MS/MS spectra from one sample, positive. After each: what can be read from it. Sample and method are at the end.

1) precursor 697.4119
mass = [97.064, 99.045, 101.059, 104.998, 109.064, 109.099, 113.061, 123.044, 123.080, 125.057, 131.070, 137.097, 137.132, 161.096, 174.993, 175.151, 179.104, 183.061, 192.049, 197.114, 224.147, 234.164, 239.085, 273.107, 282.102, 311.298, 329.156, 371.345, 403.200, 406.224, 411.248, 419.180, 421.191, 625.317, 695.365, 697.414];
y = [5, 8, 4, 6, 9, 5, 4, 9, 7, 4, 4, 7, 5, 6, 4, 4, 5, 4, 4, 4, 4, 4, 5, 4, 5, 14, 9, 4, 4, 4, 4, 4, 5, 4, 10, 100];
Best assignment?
Low-mass fragments fit 137.132 C10H17+, 137.097 C9H13O+, 99.045 C5H7O2+. Retention 9.8 min.

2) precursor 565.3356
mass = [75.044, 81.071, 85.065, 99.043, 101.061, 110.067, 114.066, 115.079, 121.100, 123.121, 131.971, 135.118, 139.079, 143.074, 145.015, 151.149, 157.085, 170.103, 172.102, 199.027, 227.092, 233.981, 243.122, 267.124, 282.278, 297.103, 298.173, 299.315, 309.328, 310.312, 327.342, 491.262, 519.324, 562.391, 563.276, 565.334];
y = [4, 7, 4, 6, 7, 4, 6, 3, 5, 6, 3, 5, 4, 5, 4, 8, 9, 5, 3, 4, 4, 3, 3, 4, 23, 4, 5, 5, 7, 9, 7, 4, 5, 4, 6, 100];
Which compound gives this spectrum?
Low-mass fragments fit 170.103 C6H12N5O+, 151.149 C11H19+, 114.066 C4H8N3O+, 101.061 C5H9O2+, 85.065 C5H9O+, 81.071 C6H9+, 75.044 C3H7O2+. Retention 9.7 min.

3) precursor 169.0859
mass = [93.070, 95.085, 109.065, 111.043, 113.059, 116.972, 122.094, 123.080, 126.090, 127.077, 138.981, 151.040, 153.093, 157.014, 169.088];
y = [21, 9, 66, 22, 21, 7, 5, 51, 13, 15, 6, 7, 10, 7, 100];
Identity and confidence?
C9H13O3+; most likely C9H12O3 as [M+H]+. No structure assigned. (p = 0.82). Retention 9.8 min.
Structure candidates for C9H12O3 [M+H]+, most likely first: 3-acetyl-4-ethenyl-5-methyloxolan-2-one, C=CC1C(C)OC(=O)C1C(C)=O 0.11; 3-(2-methylbut-1-enyl)oxolane-2,5-dione, CCC(C)=CC1CC(=O)OC1=O 0.04; none of these 0.85
Annotated peaks: 93.070 = C7H9+ loss of C2H4O3; 95.085 = C7H11+ loss of C2H2O3; 109.065 = C7H9O+ loss of C2H4O2; 111.043 = C6H7O2+ loss of C3H6O; 123.080 = C8H11O+ loss of CH2O2; 169.088 = C9H13O3+ precursor

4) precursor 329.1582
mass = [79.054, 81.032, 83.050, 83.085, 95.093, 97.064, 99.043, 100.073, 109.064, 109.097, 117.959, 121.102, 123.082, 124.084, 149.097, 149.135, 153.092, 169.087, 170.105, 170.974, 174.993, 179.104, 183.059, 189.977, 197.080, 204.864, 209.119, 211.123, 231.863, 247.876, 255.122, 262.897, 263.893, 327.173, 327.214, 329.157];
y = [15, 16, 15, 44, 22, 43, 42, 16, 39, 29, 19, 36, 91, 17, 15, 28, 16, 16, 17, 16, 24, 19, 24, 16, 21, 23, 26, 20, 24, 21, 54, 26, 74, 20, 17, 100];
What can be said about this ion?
Tentative composition C14H26NaO7+. Another ion of the same compound would help confirm this. Retention 9.8 min.

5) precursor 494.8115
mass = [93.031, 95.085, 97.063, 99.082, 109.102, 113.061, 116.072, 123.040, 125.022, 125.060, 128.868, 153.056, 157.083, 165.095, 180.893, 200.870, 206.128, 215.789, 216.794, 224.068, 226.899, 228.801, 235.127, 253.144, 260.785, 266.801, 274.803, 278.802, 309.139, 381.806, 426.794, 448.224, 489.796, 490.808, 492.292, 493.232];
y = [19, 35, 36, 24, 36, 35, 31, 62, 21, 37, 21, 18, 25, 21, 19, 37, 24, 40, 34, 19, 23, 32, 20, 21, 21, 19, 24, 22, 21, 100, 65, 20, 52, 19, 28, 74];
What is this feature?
Low-mass fragments fit 153.056 C8H9O3+, 125.060 C7H9O2+, 113.061 C6H9O2+, 109.102 C8H13+, 99.082 C6H11O+, 95.085 C7H11+. Retention 9.7 min.

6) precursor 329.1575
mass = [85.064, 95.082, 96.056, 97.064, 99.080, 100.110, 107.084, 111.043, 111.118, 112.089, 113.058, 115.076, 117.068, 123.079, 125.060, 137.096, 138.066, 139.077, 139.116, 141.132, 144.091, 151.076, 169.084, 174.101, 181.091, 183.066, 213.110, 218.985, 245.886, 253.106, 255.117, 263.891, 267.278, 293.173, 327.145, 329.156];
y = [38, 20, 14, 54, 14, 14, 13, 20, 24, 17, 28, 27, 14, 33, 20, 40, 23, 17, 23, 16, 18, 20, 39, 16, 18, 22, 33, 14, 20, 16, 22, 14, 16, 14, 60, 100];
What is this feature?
Tentative composition C14H26NaO7+. Another ion of the same compound would help confirm this. Retention 9.9 min.

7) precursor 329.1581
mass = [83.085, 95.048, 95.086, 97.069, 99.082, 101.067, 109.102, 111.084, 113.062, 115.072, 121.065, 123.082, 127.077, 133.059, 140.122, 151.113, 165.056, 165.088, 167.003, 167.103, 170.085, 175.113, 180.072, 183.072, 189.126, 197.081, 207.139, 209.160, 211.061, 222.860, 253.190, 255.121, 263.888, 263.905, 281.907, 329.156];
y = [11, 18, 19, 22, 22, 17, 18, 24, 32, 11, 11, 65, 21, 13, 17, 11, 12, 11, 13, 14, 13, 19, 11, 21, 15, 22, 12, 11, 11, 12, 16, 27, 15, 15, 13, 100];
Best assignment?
Tentative composition C14H26NaO7+. Another ion of the same compound would help confirm this. Some main peaks are unassigned, so the spectrum may be mixed. Retention 9.9 min.

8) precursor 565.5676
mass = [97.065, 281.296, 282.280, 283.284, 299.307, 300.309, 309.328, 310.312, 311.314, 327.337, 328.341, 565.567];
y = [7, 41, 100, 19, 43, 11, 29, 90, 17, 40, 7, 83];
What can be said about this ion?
[M+H]+ of C36H72N2O2; probably N-[2-(hexadecanoylamino)ethyl]octadecanamide, CCCCCCCCCCCCCCCCCC(=O)NCCNC(=O)CCCCCCCCCCCCCCC or a near isomer. Likely class: Fatty Acyls. (p = 0.73). Retention 9.9 min.
Structure candidates for C36H72N2O2 [M+H]+, most likely first: N-[2-(hexadecanoylamino)ethyl]octadecanamide, CCCCCCCCCCCCCCCCCC(=O)NCCNC(=O)CCCCCCCCCCCCCCC 0.73; none of these 0.27
Annotated peaks: 97.065 = C6H9O+; 281.296 = C18H37N2+; 282.280 = C18H36NO+; 299.307 = C18H39N2O+; 309.328 = C20H41N2+; 310.312 = C20H40NO+; 327.337 = C20H43N2O+; 565.567 = C36H73N2O2+ precursor

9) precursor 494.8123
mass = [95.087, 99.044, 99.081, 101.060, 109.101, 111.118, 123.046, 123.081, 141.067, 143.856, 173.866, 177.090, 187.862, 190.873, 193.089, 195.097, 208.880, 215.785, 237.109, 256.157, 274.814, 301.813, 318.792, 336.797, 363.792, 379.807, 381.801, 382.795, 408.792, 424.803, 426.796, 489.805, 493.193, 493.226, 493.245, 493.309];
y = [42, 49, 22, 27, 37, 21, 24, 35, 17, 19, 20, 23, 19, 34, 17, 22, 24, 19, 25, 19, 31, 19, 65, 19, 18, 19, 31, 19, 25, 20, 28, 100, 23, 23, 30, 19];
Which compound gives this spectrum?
Low-mass fragments fit 111.118 C8H15+, 109.101 C8H13+. Retention 9.8 min.

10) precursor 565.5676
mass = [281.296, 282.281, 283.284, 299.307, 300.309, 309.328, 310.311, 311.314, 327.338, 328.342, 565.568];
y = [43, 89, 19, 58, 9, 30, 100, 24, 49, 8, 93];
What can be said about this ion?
[M+H]+ of C36H72N2O2; probably N-[2-(hexadecanoylamino)ethyl]octadecanamide, CCCCCCCCCCCCCCCCCC(=O)NCCNC(=O)CCCCCCCCCCCCCCC or a near isomer. Likely class: Fatty Acyls. (p = 0.73). Retention 9.9 min.
Structure candidates for C36H72N2O2 [M+H]+, most likely first: N-[2-(hexadecanoylamino)ethyl]octadecanamide, CCCCCCCCCCCCCCCCCC(=O)NCCNC(=O)CCCCCCCCCCCCCCC 0.73; none of these 0.27
Annotated peaks: 281.296 = C18H37N2+; 282.281 = C18H36NO+; 299.307 = C18H39N2O+; 309.328 = C20H41N2+; 310.311 = C20H40NO+; 327.338 = C20H43N2O+; 565.568 = C36H73N2O2+ precursor

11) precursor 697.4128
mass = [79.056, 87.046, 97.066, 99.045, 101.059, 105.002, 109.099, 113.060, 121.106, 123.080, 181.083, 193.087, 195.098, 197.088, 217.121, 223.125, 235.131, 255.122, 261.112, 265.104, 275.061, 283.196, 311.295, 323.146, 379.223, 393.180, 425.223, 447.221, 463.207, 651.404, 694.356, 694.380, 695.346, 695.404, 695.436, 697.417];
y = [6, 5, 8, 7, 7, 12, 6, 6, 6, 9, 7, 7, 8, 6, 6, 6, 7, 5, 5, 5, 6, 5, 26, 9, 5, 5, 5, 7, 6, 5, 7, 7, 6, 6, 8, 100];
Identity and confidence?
Neutral losses: CH2O2 to 651.404. Low-mass fragments fit 99.045 C5H7O2+, 97.066 C6H9O+. Retention 9.7 min.

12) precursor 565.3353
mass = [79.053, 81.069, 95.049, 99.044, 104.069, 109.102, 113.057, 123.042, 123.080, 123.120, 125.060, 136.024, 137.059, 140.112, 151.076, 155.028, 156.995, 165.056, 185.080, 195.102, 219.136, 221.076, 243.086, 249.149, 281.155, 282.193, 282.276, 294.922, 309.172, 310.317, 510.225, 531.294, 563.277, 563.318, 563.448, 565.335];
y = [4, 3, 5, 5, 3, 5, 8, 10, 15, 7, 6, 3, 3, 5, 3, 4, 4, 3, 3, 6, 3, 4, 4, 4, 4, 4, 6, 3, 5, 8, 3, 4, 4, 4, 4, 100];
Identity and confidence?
Low-mass fragments fit 151.076 C9H11O2+, 109.102 C8H13+, 81.069 C6H9+. Retention 9.8 min.

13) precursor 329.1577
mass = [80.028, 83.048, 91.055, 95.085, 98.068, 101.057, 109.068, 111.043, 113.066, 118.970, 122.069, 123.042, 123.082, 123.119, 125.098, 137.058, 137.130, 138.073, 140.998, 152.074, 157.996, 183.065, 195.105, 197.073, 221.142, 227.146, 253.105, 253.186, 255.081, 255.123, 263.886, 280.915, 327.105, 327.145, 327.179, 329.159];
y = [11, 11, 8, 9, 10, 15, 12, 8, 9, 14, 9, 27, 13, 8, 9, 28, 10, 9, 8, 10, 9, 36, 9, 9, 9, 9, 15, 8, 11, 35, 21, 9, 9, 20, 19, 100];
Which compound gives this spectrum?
Low-mass fragments fit 123.082 C8H11O+, 95.085 C7H11+, 91.055 C7H7+. Retention 10.0 min.

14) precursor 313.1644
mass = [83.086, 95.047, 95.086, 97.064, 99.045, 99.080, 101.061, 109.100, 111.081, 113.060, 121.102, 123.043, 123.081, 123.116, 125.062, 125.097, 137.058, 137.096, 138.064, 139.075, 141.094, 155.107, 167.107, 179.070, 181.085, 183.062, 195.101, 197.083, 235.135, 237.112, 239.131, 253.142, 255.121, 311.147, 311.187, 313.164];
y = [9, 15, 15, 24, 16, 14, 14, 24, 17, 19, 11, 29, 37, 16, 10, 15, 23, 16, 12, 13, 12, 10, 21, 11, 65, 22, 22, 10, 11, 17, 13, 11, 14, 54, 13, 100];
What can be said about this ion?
Tentative composition C16H25O6+. A better scan would help confirm this. Retention 9.9 min.

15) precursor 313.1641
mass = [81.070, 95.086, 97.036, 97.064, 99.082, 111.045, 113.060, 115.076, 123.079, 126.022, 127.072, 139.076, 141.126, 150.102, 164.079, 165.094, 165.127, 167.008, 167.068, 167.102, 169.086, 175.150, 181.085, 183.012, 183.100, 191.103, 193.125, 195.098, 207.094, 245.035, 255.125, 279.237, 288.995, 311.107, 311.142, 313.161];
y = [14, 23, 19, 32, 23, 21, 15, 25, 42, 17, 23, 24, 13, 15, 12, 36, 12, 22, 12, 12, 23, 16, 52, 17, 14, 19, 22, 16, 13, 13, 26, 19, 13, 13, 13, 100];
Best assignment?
Low-mass fragments fit 115.076 C6H11O2+, 111.045 C6H7O2+, 95.086 C7H11+, 81.070 C6H9+. Retention 9.8 min.

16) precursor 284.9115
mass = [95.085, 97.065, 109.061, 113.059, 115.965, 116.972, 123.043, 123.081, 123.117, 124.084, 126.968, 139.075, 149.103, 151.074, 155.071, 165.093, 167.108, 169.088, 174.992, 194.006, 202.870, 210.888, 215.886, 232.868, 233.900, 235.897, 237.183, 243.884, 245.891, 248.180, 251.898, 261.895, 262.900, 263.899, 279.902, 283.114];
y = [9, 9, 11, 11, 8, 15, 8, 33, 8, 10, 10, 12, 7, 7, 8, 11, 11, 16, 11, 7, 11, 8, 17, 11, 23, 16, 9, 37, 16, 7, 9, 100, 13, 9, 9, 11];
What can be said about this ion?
Unassigned. Retention 9.8 min.

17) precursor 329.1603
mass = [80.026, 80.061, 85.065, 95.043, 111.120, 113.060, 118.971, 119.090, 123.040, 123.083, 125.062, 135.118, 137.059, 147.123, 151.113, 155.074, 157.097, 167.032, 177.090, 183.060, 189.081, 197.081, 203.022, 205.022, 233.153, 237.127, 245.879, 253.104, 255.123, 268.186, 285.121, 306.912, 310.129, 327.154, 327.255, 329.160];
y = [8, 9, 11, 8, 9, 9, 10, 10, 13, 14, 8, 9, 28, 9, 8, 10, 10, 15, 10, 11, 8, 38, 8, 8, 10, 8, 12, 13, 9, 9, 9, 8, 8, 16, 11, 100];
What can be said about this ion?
Tentative composition C16H25O7+. Retention 10.0 min.

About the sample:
MS platform: maXis
This injection: run type: blank; method: maXis
Dataset: UCSF E lenta cultures of 30 isolates
Accession: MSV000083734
